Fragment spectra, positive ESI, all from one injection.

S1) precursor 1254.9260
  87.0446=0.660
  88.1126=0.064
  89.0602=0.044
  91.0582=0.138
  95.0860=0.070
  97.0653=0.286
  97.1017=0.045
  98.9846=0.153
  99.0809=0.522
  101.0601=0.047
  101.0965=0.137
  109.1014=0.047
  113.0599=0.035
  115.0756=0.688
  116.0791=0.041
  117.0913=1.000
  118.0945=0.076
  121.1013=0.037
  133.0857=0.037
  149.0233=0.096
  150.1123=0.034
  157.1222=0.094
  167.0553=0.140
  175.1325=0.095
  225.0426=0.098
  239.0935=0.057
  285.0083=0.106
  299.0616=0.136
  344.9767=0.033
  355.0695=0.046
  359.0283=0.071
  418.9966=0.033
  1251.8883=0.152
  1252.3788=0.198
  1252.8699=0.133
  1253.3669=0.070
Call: Small ions: 117.0913 C6H13O2+, 115.0756 C6H11O2+, 101.0965 C6H13O+, 99.0809 C6H11O+, 97.0653 C6H9O+, 95.0860 C7H11+, 88.1126 C5H14N+, 87.0446 C4H7O2+. Observed at 79.3 min.

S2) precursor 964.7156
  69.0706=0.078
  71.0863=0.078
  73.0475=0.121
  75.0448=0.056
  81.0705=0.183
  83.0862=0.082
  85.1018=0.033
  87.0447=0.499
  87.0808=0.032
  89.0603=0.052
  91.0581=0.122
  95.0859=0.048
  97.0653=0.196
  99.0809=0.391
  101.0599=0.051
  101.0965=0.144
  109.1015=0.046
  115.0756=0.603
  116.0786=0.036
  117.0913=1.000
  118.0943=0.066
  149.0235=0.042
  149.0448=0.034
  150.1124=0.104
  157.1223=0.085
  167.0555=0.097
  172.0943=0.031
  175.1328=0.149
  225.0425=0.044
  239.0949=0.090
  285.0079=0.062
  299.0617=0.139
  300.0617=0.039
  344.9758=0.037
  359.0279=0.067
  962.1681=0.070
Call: Small ions: 117.0913 C6H13O2+, 115.0756 C6H11O2+, 101.0965 C6H13O+, 101.0599 C5H9O2+, 99.0809 C6H11O+, 97.0653 C6H9O+, 89.0603 C4H9O2+, 87.0447 C4H7O2+, 83.0862 C6H11+, 81.0705 C6H9+, 75.0448 C3H7O2+, 71.0863 C5H11+, 69.0706 C5H9+. Observed at 79.3 min.

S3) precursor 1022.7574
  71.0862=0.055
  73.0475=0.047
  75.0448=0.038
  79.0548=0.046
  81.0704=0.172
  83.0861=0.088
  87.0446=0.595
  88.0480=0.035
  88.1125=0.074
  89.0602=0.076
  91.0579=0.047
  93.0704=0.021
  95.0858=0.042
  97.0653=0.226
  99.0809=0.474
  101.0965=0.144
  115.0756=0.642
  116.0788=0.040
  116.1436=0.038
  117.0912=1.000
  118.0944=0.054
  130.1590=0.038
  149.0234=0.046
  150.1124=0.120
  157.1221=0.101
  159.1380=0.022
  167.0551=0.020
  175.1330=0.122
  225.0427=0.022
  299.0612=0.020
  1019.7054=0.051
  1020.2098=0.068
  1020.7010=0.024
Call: Small ions: 117.0912 C6H13O2+, 115.0756 C6H11O2+, 101.0965 C6H13O+, 99.0809 C6H11O+, 97.0653 C6H9O+, 89.0602 C4H9O2+, 88.1125 C5H14N+, 87.0446 C4H7O2+, 83.0861 C6H11+, 81.0704 C6H9+, 71.0862 C5H11+. Observed at 79.3 min.

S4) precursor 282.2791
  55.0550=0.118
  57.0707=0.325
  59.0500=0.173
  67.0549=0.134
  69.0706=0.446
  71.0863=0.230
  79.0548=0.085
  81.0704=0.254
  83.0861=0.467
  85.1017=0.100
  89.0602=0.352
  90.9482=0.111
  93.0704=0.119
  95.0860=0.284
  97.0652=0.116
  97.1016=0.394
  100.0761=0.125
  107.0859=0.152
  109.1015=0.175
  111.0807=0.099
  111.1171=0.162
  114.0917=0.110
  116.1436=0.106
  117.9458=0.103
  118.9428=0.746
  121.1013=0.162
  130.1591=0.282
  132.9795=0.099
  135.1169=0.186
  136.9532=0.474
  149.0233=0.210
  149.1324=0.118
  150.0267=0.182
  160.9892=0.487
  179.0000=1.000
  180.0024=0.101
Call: Small ions: 130.1591 C8H20N+, 116.1436 C7H18N+, 114.0917 C6H12NO+, 111.1171 C8H15+, 111.0807 C7H11O+, 109.1015 C8H13+, 100.0761 C5H10NO+, 97.1016 C7H13+, 97.0652 C6H9O+, 95.0860 C7H11+, 85.1017 C6H13+, 83.0861 C6H11+, 81.0704 C6H9+, 79.0548 C6H7+, 71.0863 C5H11+, 69.0706 C5H9+, 67.0549 C5H7+, 59.0500 C3H7O+, 57.0707 C4H9+, 55.0550 C4H7+. Observed at 79.3 min.

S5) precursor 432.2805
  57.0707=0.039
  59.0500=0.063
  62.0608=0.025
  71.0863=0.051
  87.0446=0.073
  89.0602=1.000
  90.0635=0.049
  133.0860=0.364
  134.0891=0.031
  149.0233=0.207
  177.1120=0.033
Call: Small ions: 89.0602 C4H9O2+, 87.0446 C4H7O2+, 71.0863 C5H11+, 59.0500 C3H7O+. Possible markers: 89.0602 (polyethylene glycol unit). Observed at 79.3 min.

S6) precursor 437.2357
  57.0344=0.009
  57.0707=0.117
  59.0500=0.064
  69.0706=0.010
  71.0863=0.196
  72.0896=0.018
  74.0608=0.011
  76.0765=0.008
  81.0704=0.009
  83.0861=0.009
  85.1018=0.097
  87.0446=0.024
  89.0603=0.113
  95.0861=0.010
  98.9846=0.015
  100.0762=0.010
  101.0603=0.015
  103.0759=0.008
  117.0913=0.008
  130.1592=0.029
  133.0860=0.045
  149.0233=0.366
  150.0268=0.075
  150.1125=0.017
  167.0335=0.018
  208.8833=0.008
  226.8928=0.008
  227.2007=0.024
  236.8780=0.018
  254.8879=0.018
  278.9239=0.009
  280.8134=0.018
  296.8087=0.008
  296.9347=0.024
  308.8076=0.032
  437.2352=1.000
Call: Small ions: 130.1592 C8H20N+, 89.0603 C4H9O2+, 87.0446 C4H7O2+, 85.1018 C6H13+, 71.0863 C5H11+, 59.0500 C3H7O+, 57.0707 C4H9+. Possible markers: 89.0603 (polyethylene glycol unit). Observed at 79.3 min.

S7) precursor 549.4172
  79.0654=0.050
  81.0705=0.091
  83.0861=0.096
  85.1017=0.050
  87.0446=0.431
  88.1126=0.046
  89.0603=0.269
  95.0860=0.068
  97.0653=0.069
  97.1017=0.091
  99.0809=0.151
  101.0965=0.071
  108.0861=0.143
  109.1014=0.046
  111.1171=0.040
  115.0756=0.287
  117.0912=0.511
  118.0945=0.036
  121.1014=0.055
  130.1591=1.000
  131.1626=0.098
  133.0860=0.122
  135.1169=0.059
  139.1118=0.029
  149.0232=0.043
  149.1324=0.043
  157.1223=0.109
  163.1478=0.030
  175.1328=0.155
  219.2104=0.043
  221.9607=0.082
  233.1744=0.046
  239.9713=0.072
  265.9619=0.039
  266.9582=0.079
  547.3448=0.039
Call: Small ions: 135.1169 C10H15+, 130.1591 C8H20N+, 121.1014 C9H13+, 117.0912 C6H13O2+, 115.0756 C6H11O2+, 101.0965 C6H13O+, 99.0809 C6H11O+, 97.1017 C7H13+, 97.0653 C6H9O+, 95.0860 C7H11+, 89.0603 C4H9O2+, 87.0446 C4H7O2+, 85.1017 C6H13+, 83.0861 C6H11+, 81.0705 C6H9+. Possible markers: 89.0603 (polyethylene glycol unit). Observed at 79.3 min.

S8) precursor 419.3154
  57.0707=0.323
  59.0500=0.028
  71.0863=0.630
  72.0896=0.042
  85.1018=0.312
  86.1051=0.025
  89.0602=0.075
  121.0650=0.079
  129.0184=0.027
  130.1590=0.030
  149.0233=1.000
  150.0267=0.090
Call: Small ions: 121.0650 C8H9O+, 89.0602 C4H9O2+, 85.1018 C6H13+, 71.0863 C5H11+, 57.0707 C4H9+. Observed at 79.3 min.

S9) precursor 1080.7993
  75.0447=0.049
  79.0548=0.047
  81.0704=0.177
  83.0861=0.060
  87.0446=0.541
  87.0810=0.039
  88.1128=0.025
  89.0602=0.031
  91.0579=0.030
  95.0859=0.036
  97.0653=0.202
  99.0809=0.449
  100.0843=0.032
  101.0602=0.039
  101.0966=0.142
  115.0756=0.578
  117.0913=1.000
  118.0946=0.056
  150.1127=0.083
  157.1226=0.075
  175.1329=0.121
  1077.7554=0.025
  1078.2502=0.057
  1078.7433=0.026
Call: Small ions: 157.1226 C9H17O2+, 150.1127 C6H16NO3+, 117.0913 C6H13O2+, 115.0756 C6H11O2+, 101.0966 C6H13O+, 99.0809 C6H11O+, 97.0653 C6H9O+, 87.0446 C4H7O2+, 83.0861 C6H11+, 81.0704 C6H9+. Observed at 79.3 min.

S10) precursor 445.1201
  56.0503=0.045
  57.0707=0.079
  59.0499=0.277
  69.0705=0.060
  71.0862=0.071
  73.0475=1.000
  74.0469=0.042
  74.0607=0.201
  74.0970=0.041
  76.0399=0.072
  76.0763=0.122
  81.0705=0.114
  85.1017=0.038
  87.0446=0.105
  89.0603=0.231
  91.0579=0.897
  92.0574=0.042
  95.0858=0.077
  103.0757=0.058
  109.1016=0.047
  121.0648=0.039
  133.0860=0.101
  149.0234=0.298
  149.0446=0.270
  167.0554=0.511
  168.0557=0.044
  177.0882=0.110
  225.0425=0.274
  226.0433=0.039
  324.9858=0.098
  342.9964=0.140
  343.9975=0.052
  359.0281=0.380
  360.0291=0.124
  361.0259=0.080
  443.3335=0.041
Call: Small ions: 103.0757 C5H11O2+, 95.0858 C7H11+, 89.0603 C4H9O2+, 87.0446 C4H7O2+, 81.0705 C6H9+, 76.0763 C3H10NO+, 76.0399 C2H6NO2+, 74.0607 C3H8NO+, 71.0862 C5H11+, 69.0705 C5H9+, 59.0499 C3H7O+, 57.0707 C4H9+. Possible markers: 89.0603 (polyethylene glycol unit). Observed at 79.3 min.

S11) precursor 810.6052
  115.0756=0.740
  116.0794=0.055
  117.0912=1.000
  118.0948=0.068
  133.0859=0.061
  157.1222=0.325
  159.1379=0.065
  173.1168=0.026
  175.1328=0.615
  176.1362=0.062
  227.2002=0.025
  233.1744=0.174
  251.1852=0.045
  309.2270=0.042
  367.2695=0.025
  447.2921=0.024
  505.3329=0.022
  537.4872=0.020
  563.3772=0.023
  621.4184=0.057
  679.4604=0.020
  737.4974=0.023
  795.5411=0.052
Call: Small ions: 117.0912 C6H13O2+, 115.0756 C6H11O2+. Observed at 79.3 min.

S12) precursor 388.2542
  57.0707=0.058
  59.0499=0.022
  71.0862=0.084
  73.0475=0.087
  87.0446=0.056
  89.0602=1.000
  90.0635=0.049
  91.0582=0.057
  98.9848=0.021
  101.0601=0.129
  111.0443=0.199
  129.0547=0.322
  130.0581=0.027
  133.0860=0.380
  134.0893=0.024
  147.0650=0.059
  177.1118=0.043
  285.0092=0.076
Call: Small ions: 111.0443 C6H7O2+, 101.0601 C5H9O2+, 89.0602 C4H9O2+, 87.0446 C4H7O2+, 71.0862 C5H11+, 57.0707 C4H9+. Possible markers: 89.0602 (polyethylene glycol unit). Observed at 79.3 min.

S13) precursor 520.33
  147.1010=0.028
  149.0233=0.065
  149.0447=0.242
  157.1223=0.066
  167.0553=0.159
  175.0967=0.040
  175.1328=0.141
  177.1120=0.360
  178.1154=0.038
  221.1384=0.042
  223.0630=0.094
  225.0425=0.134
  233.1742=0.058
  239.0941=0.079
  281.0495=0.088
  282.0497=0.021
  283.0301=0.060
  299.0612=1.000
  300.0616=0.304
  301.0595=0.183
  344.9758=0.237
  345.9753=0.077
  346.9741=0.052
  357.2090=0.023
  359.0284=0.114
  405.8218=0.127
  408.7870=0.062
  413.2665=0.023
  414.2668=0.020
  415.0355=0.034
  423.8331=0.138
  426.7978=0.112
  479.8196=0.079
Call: Reads as siloxane background ion. Estimated probability 0.95. Observed at 79.3 min.

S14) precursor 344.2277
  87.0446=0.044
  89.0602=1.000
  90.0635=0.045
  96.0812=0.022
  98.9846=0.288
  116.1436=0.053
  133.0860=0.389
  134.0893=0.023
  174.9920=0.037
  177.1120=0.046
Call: Small ions: 116.1436 C7H18N+, 89.0602 C4H9O2+. Possible markers: 89.0602 (polyethylene glycol unit). Observed at 79.4 min.

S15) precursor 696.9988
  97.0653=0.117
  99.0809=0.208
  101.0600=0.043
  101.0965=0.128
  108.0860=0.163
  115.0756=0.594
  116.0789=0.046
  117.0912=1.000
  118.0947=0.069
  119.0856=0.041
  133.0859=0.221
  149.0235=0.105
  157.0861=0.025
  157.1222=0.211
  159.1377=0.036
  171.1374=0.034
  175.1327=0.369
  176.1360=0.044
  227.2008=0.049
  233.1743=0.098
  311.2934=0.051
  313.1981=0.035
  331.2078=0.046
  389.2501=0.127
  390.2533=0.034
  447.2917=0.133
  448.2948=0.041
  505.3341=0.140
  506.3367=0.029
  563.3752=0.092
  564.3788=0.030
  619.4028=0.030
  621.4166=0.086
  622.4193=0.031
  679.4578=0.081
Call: Small ions: 117.0912 C6H13O2+, 115.0756 C6H11O2+, 101.0965 C6H13O+, 99.0809 C6H11O+, 97.0653 C6H9O+. Observed at 79.4 min.

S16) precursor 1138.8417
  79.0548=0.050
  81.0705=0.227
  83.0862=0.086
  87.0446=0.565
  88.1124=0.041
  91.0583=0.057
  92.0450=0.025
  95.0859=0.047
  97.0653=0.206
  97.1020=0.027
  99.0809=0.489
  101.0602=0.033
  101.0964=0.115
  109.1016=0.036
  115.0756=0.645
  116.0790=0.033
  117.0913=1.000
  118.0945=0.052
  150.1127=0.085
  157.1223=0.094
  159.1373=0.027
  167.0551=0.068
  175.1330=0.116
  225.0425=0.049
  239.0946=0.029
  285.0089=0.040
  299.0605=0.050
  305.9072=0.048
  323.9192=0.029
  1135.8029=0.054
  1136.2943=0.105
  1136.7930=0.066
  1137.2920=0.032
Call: Small ions: 150.1127 C6H16NO3+, 117.0913 C6H13O2+, 115.0756 C6H11O2+, 101.0964 C6H13O+, 99.0809 C6H11O+, 97.0653 C6H9O+, 87.0446 C4H7O2+, 83.0862 C6H11+, 81.0705 C6H9+, 79.0548 C6H7+. Observed at 79.4 min.

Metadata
Organism or sample type: Theonella swinhoei
Acquired on: Q Exactive
Preparation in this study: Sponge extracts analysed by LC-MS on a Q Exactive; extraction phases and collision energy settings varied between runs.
Dataset: Theonella swinhoei (white chemotype)
Accession: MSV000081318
